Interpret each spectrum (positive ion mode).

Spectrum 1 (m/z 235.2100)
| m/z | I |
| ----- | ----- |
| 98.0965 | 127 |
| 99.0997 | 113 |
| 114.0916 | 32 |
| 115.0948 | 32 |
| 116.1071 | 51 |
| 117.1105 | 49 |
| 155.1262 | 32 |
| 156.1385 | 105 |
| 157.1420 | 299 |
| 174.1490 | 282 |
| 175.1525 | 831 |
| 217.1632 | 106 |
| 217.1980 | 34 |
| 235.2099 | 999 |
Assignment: The ion is C12H28NO3+. The selected precursor is its M+1 isotope peak. It comes off at 43 s.

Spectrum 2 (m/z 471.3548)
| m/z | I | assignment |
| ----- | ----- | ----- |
| 96.0809 | 58 | C6H10N+ |
| 100.1120 | 10 | C6H14N+ |
| 113.1076 | 21 | C6H13N2+ |
| 114.0915 | 243 | C6H12NO+ |
| 128.1436 | 10 |  |
| 132.1021 | 31 | C6H14NO2+ |
| 209.1653 | 81 | C12H21N2O+ |
| 210.1492 | 8 |  |
| 226.1921 | 11 | C12H24N3O+ |
| 227.1758 | 107 | C12H23N2O2+ |
| 228.1598 | 180 | C12H22NO3+ |
| 245.1863 | 109 | C12H25N2O3+ |
| 322.2493 | 61 | C18H32N3O2+ |
| 340.2603 | 56 | C18H34N3O3+ |
| 341.2445 | 83 | C18H33N2O4+ |
| 358.2707 | 149 | C18H36N3O4+ |
| 390.1239 | 8 |  |
| 435.3307 | 10 |  |
| 436.0860 | 9 |  |
| 436.1308 | 13 |  |
| 453.3442 | 65 | C24H45N4O4+ |
| 454.1457 | 8 |  |
| 454.3273 | 35 | C24H44N3O5+ |
| 471.3548 | 999 | precursor |
Assignment: [M+H]+ of C24H46N4O5; a weak lead is NCCCCCC(=O)NCCCCCC(=O)NCCCCCC(=O)NCCCCCC(=O)O or something close to it. It comes off at 43 s.
Chance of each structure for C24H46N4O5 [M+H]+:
0.45 NCCCCCC(=O)NCCCCCC(=O)NCCCCCC(=O)NCCCCCC(=O)O
0.55 none of these

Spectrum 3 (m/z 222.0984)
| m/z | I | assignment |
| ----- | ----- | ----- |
| 84.0811 | 20 |  |
| 88.0758 | 124 | C4H10NO+ |
| 98.0965 | 213 | C6H12N+ |
| 100.1121 | 39 | C6H14N+ |
| 102.0915 | 93 | C5H12NO+ |
| 104.9828 | 21 | C3H5S2+ |
| 107.0856 | 27 | C8H11+ |
| 112.1122 | 35 | C7H14N+ |
| 116.0707 | 40 |  |
| 116.1071 | 228 | C6H14NO+ |
| 130.0686 | 56 | C6H12NS+ |
| 142.1228 | 49 | C8H16NO+ |
| 146.1176 | 51 |  |
| 148.0791 | 529 | C6H14NOS+ |
| 156.1388 | 18 |  |
| 160.1334 | 177 |  |
| 176.1060 | 17 |  |
| 180.0514 | 20 |  |
| 204.0862 | 26 |  |
| 204.1027 | 26 |  |
| 204.1590 | 32 |  |
| 222.0972 | 999 | precursor |
Assignment: Best ion formula, uncertain: C9H20NOS2+. The call may need more than this one scan. It comes off at 44 s.
Chance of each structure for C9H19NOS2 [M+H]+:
0.11 CC(O)CN1CC(C)SSC(C)C1 (in silico)
0.89 none of these

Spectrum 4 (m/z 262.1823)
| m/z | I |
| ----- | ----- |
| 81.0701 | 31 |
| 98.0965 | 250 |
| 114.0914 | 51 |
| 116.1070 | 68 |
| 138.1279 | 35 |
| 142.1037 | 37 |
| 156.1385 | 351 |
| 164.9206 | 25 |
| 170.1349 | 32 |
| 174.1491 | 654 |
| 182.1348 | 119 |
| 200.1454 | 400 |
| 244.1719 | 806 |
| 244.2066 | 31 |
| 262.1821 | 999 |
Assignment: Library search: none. No confident formula. Losses from the precursor: H2O to 244.1719. Fragments with one fitting formula: 174.1491 C9H20NO2+, 156.1385 C9H18NO+, 116.1070 C6H14NO+, 114.0914 C6H12NO+, 98.0965 C6H12N+. It comes off at 44 s.

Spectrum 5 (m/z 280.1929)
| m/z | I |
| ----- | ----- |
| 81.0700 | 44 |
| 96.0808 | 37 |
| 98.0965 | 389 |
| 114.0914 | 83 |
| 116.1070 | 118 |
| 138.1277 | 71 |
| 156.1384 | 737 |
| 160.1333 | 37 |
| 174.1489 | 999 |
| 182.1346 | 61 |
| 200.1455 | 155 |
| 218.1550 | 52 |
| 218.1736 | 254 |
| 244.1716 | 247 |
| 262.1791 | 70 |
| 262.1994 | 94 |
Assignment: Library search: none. No confident formula. Losses from the precursor: 2 H2O to 244.1716. Fragments with one fitting formula: 174.1489 C9H20NO2+, 116.1070 C6H14NO+. It comes off at 47 s.

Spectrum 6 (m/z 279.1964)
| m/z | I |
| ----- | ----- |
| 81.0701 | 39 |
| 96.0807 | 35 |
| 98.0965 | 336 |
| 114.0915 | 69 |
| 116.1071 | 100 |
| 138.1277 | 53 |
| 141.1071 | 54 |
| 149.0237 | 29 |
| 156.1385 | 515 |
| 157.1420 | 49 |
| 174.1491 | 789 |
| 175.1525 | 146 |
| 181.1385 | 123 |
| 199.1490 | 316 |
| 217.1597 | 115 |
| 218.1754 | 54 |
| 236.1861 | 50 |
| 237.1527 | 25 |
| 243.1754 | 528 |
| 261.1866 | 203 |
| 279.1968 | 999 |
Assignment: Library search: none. No confident formula. Losses from the precursor: H2O to 261.1866, 2 H2O to 243.1754. Fragments with one fitting formula: 156.1385 C9H18NO+, 116.1071 C6H14NO+, 114.0915 C6H12NO+, 98.0965 C6H12N+. It comes off at 47 s.

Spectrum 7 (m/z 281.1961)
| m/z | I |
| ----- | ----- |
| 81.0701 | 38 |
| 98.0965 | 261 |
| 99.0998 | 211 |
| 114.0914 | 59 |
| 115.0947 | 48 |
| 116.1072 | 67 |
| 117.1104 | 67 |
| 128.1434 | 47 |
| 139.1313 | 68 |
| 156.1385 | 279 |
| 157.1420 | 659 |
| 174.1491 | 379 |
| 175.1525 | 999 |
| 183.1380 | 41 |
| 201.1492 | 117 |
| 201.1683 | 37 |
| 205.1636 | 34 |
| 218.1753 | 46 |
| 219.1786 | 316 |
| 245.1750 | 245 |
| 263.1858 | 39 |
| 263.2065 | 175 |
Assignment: Best ion formula, uncertain: C13H29O6+. The call may need more than this one scan. It comes off at 48 s.

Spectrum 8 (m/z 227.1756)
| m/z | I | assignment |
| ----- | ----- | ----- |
| 83.0856 | 44 | C6H11+ |
| 93.0700 | 36 |  |
| 95.0857 | 32 |  |
| 99.0440 | 37 |  |
| 100.1121 | 999 | C6H14N+ |
| 107.0855 | 45 | C8H11+ |
| 109.0650 | 60 | C7H9O+ |
| 121.1013 | 35 |  |
| 123.0806 | 37 |  |
| 149.0961 | 56 | C10H13O+ |
| 151.0755 | 68 |  |
| 163.1113 | 35 |  |
| 167.1067 | 55 | C10H15O2+ |
| 191.1067 | 47 |  |
| 209.1168 | 39 |  |
| 209.1652 | 311 | C12H21N2O+ |
| 227.1755 | 496 | precursor |
Assignment: The ion is C12H23N2O2+. This scan alone may not settle the call. It comes off at 50 s.

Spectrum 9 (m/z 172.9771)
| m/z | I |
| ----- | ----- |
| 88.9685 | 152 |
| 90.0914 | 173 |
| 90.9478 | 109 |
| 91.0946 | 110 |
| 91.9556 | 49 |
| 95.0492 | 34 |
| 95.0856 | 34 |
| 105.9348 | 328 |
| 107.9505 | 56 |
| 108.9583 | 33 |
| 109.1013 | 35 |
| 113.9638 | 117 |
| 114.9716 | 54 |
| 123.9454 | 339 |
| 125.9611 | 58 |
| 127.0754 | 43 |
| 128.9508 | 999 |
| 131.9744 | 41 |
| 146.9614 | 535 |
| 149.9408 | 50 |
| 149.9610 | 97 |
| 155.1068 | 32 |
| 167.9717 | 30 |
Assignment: Reads as inorganic or metal-containing ion. It comes off at 53 s.

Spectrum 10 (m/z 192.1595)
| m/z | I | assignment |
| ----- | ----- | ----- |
| 81.0701 | 25 |  |
| 91.0541 | 22 |  |
| 98.0965 | 334 | C6H12N+ |
| 100.0757 | 46 | C5H10NO+ |
| 109.0649 | 25 |  |
| 112.1123 | 25 |  |
| 114.0915 | 81 | C6H12NO+ |
| 116.1070 | 207 | C6H14NO+ |
| 119.0493 | 686 |  |
| 130.1228 | 125 | C7H16NO+ |
| 156.1384 | 182 | C9H18NO+ |
| 174.1492 | 688 | C9H20NO2+ |
| 192.1597 | 999 | precursor |
Assignment: [M+H]+ of C9H21NO3, probably Triisopropanolamine, CC(O)CN(CC(C)O)CC(C)O. Likely class: Organonitrogen compounds. It comes off at 54 s.
Chance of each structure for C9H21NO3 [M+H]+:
0.71 Triisopropanolamine, CC(O)CN(CC(C)O)CC(C)O
0.29 none of these

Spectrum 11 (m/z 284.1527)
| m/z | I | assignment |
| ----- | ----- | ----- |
| 77.0059 | 18 | C2H5OS+ |
| 84.0812 | 22 | C5H10N+ |
| 89.0599 | 19 | C4H9O2+ |
| 98.0965 | 119 | C6H12N+ |
| 99.0443 | 28 | C5H7O2+ |
| 100.1123 | 39 | C6H14N+ |
| 104.9827 | 53 | C2HO5+ |
| 112.1123 | 37 | C7H14N+ |
| 116.1071 | 45 | C6H14NO+ |
| 124.1121 | 21 | C8H14N+ |
| 133.0143 | 26 |  |
| 138.1279 | 29 | C9H16N+ |
| 142.1227 | 82 | C8H16NO+ |
| 151.0252 | 33 |  |
| 156.1385 | 110 | C9H18NO+ |
| 160.1334 | 71 | C8H18NO2+ |
| 174.1490 | 36 | C9H20NO2+ |
| 208.1004 | 225 | C8H18NO3S+ |
| 231.1387 | 27 |  |
| 248.1028 | 26 |  |
| 248.1322 | 41 | C11H22NO3S+ |
| 249.1119 | 33 |  |
| 249.1491 | 35 |  |
| 266.1143 | 20 |  |
| 266.1424 | 395 | C11H24NO4S+ |
| 267.0972 | 25 |  |
| 267.1255 | 18 | C11H23O5S+ |
| 284.1528 | 999 | precursor |
Assignment: Best ion formula, uncertain: C11H26NO5S+. It comes off at 55 s.

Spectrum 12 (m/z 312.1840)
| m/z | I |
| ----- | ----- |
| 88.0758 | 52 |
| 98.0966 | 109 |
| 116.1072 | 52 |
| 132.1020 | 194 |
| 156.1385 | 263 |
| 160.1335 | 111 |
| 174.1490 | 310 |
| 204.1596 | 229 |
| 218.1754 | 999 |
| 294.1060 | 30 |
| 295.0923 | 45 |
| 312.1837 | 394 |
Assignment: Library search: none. Tentative formulas, best first: C13H30NO5S+ (score 0.87, explains 80%). The first would be C13H29NO5S as [M+H]+. Assuming C13H30NO5S+: assigned ions: 218.1754 C11H24NO3+, 204.1596 C10H22NO3+, 174.1490 C9H20NO2+, 160.1335 C8H18NO2+, 156.1385 C9H18NO+, 132.1020 C6H14NO2+, 116.1072 C6H14NO+, 98.0966 C6H12N+, 88.0758 C4H10NO+. It comes off at 55 s.

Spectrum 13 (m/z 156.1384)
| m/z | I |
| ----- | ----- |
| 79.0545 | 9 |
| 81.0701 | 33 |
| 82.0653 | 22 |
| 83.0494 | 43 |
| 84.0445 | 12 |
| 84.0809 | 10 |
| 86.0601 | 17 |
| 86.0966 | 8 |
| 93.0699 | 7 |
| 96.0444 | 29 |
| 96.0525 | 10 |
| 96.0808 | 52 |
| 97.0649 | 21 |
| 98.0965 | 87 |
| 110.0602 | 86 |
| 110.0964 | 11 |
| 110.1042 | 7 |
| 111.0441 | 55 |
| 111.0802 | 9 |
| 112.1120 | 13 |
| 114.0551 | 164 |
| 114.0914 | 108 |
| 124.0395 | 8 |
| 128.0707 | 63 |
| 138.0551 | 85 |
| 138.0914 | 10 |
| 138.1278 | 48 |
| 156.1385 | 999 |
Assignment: The ion is C9H18NO+. It comes off at 56 s.

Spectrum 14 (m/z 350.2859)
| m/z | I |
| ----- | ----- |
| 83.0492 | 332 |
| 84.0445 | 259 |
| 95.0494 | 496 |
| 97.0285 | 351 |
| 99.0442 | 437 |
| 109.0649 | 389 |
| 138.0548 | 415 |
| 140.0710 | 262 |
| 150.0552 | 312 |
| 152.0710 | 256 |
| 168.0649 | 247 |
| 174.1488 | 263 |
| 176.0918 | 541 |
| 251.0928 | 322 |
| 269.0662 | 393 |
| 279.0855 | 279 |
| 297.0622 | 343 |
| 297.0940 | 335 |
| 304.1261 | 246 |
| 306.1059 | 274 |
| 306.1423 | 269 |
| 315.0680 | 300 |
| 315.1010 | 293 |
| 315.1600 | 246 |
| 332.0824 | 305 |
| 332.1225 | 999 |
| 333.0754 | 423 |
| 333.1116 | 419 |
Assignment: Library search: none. No confident formula. Fragments with one fitting formula: 140.0710 C7H10NO2+, 138.0548 C7H8NO2+, 109.0649 C7H9O+, 99.0442 C5H7O2+, 97.0285 C5H5O2+, 95.0494 C6H7O+, 84.0445 C4H6NO+, 83.0492 C5H7O+. It comes off at 56 s.

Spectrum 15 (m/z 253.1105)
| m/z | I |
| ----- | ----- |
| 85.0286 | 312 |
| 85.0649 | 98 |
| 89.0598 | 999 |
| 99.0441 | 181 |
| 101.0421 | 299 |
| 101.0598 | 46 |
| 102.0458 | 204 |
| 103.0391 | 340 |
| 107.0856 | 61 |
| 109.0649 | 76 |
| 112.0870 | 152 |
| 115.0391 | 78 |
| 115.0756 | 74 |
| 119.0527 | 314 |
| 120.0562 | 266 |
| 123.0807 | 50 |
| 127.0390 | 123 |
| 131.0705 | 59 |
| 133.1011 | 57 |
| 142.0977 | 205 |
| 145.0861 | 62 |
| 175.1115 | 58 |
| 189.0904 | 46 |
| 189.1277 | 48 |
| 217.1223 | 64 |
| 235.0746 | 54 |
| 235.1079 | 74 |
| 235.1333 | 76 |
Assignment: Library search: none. Tentative formulas, best first: C10H21O5S+ (score 0.18, explains 68%). Fragments with one fitting formula: 145.0861 C7H13O3+, 142.0977 C6H12N3O+, 133.1011 C10H13+, 131.0705 C6H11O3+, 123.0807 C8H11O+, 120.0562 C6H6N3+, 115.0756 C6H11O2+, 112.0870 C5H10N3+, 109.0649 C7H9O+, 107.0856 C8H11+, 103.0391 C4H7O3+, 89.0598 C4H9O2+, 85.0649 C5H9O+. It comes off at 57 s.

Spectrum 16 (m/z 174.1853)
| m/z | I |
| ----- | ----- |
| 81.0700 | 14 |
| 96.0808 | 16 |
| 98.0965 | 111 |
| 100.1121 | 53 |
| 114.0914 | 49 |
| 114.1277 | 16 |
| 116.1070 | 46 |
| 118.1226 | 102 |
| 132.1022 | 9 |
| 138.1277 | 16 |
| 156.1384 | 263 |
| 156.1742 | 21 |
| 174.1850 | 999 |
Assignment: C10H24NO+; most likely C10H23NO as [M+H]+. No structure assigned. It comes off at 58 s.

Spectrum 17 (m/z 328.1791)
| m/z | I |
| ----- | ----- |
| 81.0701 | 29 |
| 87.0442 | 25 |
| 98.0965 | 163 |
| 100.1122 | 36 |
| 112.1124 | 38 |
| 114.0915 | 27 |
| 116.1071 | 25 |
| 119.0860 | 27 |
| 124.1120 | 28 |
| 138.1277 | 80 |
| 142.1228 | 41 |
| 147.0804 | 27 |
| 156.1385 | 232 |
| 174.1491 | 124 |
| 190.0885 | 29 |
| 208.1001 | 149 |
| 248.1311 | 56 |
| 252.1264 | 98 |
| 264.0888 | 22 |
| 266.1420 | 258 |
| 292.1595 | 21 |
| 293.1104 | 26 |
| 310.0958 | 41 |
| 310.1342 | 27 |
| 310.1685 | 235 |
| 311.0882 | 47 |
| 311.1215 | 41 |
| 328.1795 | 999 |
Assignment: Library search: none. Tentative formulas, best first: C13H30NO6S+ (score 0.26, explains 83%). Losses from the precursor: H2O to 310.1685. Fragments with one fitting formula: 174.1491 C9H20NO2+, 156.1385 C9H18NO+, 142.1228 C8H16NO+, 138.1277 C9H16N+, 124.1120 C8H14N+, 119.0860 C9H11+, 116.1071 C6H14NO+, 114.0915 C6H12NO+, 112.1124 C7H14N+, 100.1122 C6H14N+, 98.0965 C6H12N+, 87.0442 C4H7O2+, 81.0701 C6H9+. It comes off at 60 s.

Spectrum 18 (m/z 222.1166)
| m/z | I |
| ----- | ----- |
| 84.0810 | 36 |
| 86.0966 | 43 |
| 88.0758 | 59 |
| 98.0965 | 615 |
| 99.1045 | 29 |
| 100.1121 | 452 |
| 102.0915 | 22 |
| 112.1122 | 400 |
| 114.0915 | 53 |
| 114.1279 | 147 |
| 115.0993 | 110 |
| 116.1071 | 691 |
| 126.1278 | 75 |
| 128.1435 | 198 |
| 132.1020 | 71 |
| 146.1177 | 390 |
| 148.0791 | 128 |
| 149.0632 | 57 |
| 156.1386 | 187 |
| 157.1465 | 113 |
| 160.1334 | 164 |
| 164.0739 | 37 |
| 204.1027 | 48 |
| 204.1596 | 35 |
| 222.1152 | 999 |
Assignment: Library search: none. Tentative formulas, best first: C9H20NO3S+ (score 0.41, explains 97%). Fragments with one fitting formula: 160.1334 C8H18NO2+, 156.1386 C9H18NO+, 146.1177 C7H16NO2+, 132.1020 C6H14NO2+, 128.1435 C8H18N+, 126.1278 C8H16N+, 116.1071 C6H14NO+, 114.1279 C7H16N+, 114.0915 C6H12NO+, 112.1122 C7H14N+, 100.1121 C6H14N+, 98.0965 C6H12N+, 88.0758 C4H10NO+, 86.0966 C5H12N+, 84.0810 C5H10N+. It comes off at 62 s.

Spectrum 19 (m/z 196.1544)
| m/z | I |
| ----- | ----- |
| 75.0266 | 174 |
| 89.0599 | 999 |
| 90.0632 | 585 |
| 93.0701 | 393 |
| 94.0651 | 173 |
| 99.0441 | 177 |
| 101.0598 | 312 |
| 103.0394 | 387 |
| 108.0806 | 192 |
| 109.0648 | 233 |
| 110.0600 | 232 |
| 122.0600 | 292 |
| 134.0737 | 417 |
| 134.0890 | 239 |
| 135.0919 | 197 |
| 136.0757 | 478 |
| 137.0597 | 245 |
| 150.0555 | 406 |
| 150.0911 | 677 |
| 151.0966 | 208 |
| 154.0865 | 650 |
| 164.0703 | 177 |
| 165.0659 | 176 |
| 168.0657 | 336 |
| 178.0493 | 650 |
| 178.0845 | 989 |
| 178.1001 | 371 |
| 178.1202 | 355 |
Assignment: Best ion formula, uncertain: C8H22NO4+. This scan alone may not settle the call. It comes off at 64 s.

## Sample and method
Source given for the study: environmental samples
MS platform: Q Exactive
Study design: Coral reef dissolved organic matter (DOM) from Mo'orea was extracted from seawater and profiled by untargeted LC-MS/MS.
Method: Q Exactive LC-MS/MS, PPL extract
Material: seawater DOM (PPL extract)
Setting: coral reef, Mo'orea
Title: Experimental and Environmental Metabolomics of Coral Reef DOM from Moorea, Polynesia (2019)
